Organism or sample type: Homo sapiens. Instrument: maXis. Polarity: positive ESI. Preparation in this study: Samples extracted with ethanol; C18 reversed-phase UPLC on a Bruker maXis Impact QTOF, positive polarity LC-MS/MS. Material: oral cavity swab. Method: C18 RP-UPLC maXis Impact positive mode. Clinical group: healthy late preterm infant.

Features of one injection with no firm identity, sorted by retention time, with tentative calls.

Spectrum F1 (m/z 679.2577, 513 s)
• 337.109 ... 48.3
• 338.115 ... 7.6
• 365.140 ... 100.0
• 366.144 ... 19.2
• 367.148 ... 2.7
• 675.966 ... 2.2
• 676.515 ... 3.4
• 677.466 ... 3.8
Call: Tentative formulas, best first: C33H43O15+ (72% of fragment height).

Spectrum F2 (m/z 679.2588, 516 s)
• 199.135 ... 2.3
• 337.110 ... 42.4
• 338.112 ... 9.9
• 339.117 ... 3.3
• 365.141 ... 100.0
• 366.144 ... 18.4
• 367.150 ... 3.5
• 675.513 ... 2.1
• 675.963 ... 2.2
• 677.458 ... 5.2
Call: Tentative formulas, best first: C33H43O15+ (74% of fragment height).

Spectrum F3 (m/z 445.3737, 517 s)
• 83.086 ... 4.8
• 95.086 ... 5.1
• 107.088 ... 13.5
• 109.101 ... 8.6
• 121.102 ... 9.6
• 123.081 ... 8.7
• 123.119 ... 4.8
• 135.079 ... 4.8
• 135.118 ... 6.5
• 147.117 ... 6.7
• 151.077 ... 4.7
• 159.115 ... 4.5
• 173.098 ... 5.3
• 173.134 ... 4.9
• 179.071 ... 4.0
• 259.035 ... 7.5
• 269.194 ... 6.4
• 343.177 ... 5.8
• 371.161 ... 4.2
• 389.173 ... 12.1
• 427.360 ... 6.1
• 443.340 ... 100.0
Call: Ion formula probably C29H49O3+. A better scan would help confirm this. Some main peaks are unassigned, so the spectrum may be mixed.

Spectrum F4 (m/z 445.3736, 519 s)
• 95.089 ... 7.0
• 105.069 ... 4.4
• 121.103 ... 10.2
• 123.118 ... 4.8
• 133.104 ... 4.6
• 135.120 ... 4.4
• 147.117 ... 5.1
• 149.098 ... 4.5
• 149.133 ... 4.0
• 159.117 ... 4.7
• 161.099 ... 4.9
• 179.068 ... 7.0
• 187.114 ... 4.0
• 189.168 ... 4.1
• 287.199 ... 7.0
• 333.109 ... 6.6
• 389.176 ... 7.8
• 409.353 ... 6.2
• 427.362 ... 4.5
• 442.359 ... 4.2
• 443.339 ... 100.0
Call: Ion formula probably C29H49O3+. A better scan would help confirm this. Some main peaks are unassigned, so the spectrum may be mixed.

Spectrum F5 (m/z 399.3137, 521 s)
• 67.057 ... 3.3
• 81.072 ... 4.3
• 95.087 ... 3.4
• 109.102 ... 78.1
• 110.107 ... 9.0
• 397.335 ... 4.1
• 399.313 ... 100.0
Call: By mass alone: 109.102 C8H13+, 81.072 C6H9+. Tentative formulas, best first: C23H43O5+ (65% of fragment height).

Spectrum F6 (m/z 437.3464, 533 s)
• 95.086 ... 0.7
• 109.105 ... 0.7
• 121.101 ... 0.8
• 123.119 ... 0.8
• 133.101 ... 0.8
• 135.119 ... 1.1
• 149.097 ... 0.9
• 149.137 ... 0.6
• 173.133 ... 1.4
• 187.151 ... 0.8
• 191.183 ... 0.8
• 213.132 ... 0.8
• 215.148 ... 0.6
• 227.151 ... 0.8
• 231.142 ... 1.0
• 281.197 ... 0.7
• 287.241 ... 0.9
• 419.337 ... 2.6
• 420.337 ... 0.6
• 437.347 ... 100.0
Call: The ion is C30H45O2+. A better scan would help confirm this.
Fragment ions: 95.086 C7H11+; 121.101 C9H13+; 123.119 C9H15+; 133.101 C10H13+; 135.119 C10H15+; 149.097 C10H13O+; 173.133 C13H17+; 187.151 C14H19+; 231.142 C15H19O2+; 287.241 C20H31O+; 419.337 C30H43O+ (loss of H2O); 437.347 precursor

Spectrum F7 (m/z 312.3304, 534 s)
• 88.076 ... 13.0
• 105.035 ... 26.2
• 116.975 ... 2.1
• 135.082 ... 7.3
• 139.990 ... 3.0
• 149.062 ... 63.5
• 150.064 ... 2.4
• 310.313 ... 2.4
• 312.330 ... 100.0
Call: The ion is C20H42NO+. A better scan would help confirm this.

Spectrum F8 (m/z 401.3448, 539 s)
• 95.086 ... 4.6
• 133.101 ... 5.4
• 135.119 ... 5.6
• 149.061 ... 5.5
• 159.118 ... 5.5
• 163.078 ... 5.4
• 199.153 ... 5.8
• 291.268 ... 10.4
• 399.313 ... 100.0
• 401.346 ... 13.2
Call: The ion is C27H45O2+. A better scan would help confirm this. Some main peaks are unassigned, so the spectrum may be mixed.

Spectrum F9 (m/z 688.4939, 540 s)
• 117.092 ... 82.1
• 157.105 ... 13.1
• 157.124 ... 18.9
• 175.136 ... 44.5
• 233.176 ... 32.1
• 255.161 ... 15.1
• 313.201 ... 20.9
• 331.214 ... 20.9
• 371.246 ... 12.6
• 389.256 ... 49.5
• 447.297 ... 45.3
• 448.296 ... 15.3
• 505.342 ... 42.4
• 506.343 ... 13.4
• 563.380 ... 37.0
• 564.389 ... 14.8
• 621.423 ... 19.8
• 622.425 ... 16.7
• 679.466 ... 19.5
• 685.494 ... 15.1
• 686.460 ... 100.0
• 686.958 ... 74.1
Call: Ion formula probably C37H70NO10+. Another ion of the same compound would help confirm this.
Fragment ions: 117.092 C6H13O2+; 157.124 C9H17O2+; 233.176 C12H25O4+; 255.161 C14H23O4+; 313.201 C17H29O5+; 331.214 C17H31O6+; 371.246 C20H35O6+; 389.256 C20H37O7+; 447.297 C23H43O8+; 448.296 C22H42NO8+; 505.342 C26H49O9+; 563.380 C29H55O10+

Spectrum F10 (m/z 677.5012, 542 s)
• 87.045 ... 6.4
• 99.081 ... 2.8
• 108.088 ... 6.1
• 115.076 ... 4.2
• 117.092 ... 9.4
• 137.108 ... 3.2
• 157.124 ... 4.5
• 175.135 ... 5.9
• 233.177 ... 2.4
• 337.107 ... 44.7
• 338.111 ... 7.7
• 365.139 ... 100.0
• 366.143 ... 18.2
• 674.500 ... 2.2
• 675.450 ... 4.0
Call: Ion formula probably C37H70N2NaO7+. A better scan would help confirm this.

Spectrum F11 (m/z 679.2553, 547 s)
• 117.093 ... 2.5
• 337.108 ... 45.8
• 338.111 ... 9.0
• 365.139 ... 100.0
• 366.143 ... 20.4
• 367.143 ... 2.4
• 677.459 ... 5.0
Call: Tentative formulas, best first: C33H43O15+ (87% of fragment height); C40H39O10+ (87% of fragment height).

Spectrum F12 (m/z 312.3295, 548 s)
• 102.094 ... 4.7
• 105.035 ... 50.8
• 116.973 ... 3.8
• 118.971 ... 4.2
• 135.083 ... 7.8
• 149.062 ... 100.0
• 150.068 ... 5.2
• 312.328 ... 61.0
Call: The ion is C20H42NO+. A better scan would help confirm this. Some main peaks are unassigned, so the spectrum may be mixed.

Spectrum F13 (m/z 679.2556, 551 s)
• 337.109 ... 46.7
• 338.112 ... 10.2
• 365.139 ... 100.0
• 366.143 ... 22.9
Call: Tentative formulas, best first: C33H43O15+ (92% of fragment height); C40H39O10+ (92% of fragment height).

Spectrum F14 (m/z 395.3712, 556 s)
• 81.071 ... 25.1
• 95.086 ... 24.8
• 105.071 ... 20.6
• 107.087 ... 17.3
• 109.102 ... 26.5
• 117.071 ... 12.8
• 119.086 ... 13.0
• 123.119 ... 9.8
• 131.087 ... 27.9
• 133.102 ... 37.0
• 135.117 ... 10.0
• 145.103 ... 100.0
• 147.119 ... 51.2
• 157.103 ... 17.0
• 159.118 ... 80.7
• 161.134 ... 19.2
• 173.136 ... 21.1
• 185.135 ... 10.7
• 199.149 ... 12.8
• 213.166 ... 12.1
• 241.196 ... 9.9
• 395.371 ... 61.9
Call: C29H47+; most likely C29H50O2 as [M+H-2H2O]+. No structure assigned. Class: Steroids and steroid derivatives.
Fragment ions: 81.071 C6H9+; 95.086 C7H11+; 105.071 C8H9+; 107.087 C8H11+; 109.102 C8H13+; 117.071 C9H9+; 119.086 C9H11+; 123.119 C9H15+; 131.087 C10H11+; 133.102 C10H13+; 135.117 C10H15+; 145.103 C11H13+; 147.119 C11H15+; 157.103 C12H13+; 159.118 C12H15+; 161.134 C12H17+; 185.135 C14H17+; 199.149 C15H19+; 213.166 C16H21+; 241.196 C18H25+; 395.371 precursor

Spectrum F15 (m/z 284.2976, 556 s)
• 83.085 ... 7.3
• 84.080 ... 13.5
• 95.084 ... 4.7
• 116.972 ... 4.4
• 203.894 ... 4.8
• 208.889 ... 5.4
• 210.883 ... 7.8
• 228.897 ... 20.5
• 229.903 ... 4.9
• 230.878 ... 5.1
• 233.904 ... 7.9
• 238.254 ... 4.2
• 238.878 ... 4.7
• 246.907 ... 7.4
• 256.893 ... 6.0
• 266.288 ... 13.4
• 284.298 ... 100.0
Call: The ion is C18H38NO+. A better scan would help confirm this.

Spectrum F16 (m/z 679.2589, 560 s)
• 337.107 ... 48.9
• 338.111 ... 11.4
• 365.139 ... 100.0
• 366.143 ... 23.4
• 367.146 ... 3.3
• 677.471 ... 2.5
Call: Tentative formulas, best first: C33H43O15+ (95% of fragment height).

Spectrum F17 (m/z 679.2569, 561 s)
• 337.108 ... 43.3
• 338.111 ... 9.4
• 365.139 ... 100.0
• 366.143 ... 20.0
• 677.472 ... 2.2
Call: Tentative formulas, best first: C33H43O15+ (95% of fragment height).

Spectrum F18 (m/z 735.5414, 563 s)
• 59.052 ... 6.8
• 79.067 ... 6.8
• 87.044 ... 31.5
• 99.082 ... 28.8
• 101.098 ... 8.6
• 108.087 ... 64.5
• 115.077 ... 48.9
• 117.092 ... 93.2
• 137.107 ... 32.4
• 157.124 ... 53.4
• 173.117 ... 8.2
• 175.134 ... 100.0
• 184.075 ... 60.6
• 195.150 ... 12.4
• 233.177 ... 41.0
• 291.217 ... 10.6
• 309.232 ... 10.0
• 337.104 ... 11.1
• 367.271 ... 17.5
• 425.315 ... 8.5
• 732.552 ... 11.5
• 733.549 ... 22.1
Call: Ion formula probably C42H76N2O6P+. A better scan would help confirm this.
Fragment ions: 87.044 C4H7O2+; 99.082 C6H11O+; 101.098 C6H13O+; 115.077 C6H11O2+; 117.092 C6H13O2+; 137.107 C8H13N2+; 157.124 C9H17O2+; 173.117 C9H17O3+; 175.134 C9H19O3+; 367.271 C17H40N2O4P+

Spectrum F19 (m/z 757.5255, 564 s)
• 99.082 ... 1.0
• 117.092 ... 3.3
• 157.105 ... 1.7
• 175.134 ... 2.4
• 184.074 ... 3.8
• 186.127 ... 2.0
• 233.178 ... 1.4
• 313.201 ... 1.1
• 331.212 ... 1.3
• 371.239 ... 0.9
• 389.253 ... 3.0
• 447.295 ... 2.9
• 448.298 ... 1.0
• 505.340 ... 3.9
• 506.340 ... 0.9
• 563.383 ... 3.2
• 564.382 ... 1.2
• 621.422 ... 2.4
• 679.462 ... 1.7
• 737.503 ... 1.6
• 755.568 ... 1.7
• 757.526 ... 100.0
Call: Ion formula probably C42H75N2NaO6P+. Another ion of the same compound would help confirm this.
Fragment ions: 99.082 C6H11O+; 117.092 C6H13O2+; 175.134 C9H19O3+; 757.526 precursor

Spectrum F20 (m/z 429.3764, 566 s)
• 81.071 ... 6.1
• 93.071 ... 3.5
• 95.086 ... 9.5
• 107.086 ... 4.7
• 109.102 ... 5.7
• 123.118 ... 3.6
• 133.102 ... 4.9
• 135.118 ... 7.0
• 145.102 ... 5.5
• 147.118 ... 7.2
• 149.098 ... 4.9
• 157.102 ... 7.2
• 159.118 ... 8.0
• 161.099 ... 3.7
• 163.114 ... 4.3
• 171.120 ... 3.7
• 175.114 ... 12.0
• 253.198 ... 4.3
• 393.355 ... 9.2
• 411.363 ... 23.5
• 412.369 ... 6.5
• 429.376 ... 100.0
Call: Tentatively CCC(CCC(C)C1CCC2C3C(=O)C=C4CC(O)CCC4(C)C3CCC12C)C(C)C or a related isomer (C29H48O2, [M+H]+). Class: Steroids and steroid derivatives.
Candidates for C29H48O2 [M+H]+, with the chance of each: 0.24 CCC(CCC(C)C1CCC2C3C(=O)C=C4CC(O)CCC4(C)C3CCC12C)C(C)C; 0.10 6alpha-hydroxystigmast-4-en-3-one, CCC(CCC(C)C1CCC2C3CC(O)C4=CC(=O)CCC4(C)C3CCC12C)C(C)C; 0.05 CCC(CCC(C)C1CCC2C3C(C=O)=C4CC(O)CCC4(C)C3CCC12C)C(C)C; 0.61 something else
Fragment ions: 81.071 C6H9+; 93.071 C7H9+; 95.086 C7H11+; 107.086 C8H11+; 109.102 C8H13+; 123.118 C9H15+; 133.102 C10H13+; 135.118 C10H15+; 145.102 C11H13+; 147.118 C11H15+; 149.098 C10H13O+; 157.102 C12H13+; 159.118 C12H15+; 163.114 C11H15O+; 175.114 C12H15O+; 393.355 C29H45+ (loss of 2 H2O); 411.363 C29H47O+ (loss of H2O); 429.376 precursor

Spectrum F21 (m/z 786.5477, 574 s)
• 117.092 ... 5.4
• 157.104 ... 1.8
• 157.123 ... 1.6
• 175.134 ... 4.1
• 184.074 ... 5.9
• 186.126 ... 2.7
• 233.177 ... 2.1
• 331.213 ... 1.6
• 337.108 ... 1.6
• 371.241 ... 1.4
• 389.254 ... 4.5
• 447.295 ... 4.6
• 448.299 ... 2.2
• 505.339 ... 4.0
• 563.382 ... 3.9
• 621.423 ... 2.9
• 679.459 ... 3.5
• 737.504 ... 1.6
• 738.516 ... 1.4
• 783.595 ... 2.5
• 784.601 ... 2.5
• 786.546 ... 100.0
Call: Ion formula probably C44H78NNaO7P+. Another ion of the same compound would help confirm this.
Fragment ions: 117.092 C6H13O2+; 157.123 C9H17O2+; 175.134 C9H19O3+; 186.126 C11H17NNa+; 233.177 C12H25O4+; 738.516 C43H74NNaO5P+ (loss of CH4O2); 786.546 precursor

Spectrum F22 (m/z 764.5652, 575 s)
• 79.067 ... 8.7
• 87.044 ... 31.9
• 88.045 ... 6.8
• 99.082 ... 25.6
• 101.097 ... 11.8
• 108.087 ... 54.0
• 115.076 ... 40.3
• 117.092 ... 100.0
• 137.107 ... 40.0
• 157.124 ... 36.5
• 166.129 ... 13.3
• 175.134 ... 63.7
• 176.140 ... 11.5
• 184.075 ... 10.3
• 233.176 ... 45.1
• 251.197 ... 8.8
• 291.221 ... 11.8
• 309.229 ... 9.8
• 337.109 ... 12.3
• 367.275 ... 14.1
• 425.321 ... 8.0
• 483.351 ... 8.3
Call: Tentatively the lipid PC O-36:6 (C44H78NO7P, [M+H]+). A better scan would help confirm this.
Fragment ions: 87.044 C4H7O2+; 99.082 C6H11O+; 101.097 C6H13O+; 115.076 C6H11O2+; 117.092 C6H13O2+; 157.124 C9H17O2+; 175.134 C9H19O3+; 233.176 C12H25O4+; 425.321 C25H46O3P+
